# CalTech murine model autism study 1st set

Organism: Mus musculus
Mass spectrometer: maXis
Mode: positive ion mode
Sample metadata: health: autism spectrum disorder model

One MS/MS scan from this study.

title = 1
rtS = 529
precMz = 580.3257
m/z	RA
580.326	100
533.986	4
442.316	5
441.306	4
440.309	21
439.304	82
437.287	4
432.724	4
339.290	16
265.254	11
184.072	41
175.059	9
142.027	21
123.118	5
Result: Ion formula probably C27H51NO10P+. Likely class: Glycerophospholipids. (p = 0.75).
Annotated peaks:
- m/z 142.027 C2H9NO4P+
- m/z 175.059 C7H11O5+
- m/z 184.072 C5H15NO4P+
- m/z 339.290 C21H39O3+
- m/z 437.287 C25H41O6+
- m/z 439.304 C25H43O6+
- m/z 442.316 C24H44NO6+
- m/z 580.326 C27H51NO10P+ (precursor)
